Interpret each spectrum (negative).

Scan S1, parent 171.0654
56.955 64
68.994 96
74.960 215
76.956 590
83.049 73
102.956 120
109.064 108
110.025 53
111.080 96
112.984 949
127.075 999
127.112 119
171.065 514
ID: Precursor loses CO2 to 127.075. The spectrum may be mixed. RT = 36.4 min Collision energy 21.5.

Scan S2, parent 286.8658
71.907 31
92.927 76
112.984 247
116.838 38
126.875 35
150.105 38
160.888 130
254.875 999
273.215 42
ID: Reads as inorganic or metal-containing ion. This scan alone may not settle the call. (p = 0.78). RT = 35.7 min Collision energy 21.5.

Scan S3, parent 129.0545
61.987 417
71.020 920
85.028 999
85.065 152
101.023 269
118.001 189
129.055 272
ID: Not annotated. The spectrum may be mixed. RT = 37.0 min Collision energy 21.5.

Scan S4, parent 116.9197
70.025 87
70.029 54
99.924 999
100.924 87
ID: Reads as inorganic or metal-containing ion. (p = 0.65) The spectrum may be mixed. RT = 38.5 min Collision energy 21.5.

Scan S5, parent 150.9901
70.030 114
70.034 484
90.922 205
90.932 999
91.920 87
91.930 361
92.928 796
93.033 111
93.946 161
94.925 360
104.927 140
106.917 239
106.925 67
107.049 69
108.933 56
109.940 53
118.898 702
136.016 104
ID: Reads as inorganic or metal-containing ion. (p = 0.80) The spectrum may be mixed. RT = 38.8 min Collision energy 21.5.

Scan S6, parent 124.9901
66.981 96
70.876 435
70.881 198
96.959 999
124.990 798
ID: Reads as inorganic or metal-containing ion. (p = 0.65). RT = 35.5 min Collision energy 21.5.

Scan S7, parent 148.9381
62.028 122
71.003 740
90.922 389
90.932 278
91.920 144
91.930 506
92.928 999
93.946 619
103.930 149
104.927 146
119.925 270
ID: Reads as inorganic or metal-containing ion. (p = 0.80) The spectrum may be mixed. RT = 39.8 min Collision energy 21.5.

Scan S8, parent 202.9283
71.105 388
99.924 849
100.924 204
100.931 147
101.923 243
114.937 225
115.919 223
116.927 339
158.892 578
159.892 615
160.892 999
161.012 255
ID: Reads as inorganic or metal-containing ion. (p = 0.65) The spectrum may be mixed. RT = 38.9 min Collision energy 21.5.

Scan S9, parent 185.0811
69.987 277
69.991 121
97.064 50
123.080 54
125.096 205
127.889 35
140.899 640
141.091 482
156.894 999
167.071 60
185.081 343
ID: Precursor loses CO2 to 141.091. The spectrum may be mixed. RT = 38.2 min Collision energy 21.5.

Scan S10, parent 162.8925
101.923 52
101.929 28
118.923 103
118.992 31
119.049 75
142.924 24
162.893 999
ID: Reads as inorganic or metal-containing ion. (p = 0.80). RT = 39.6 min Collision energy 21.5.

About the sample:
Source: Solanum lycopersicum
Instrument: Thermo Q Exactive Plus Orbitrap
Sample: treatment: hypoxia (48 h waterlogging); material: roots; strain: Moneymaker; method: C30 reversed phase, negative mode; extract: isopropanol/chloroform/methanol lipid extraction; chromatography: Reversed phase; Thermo Accucore C30 (150 x 2.1mm,2.6um)
Project: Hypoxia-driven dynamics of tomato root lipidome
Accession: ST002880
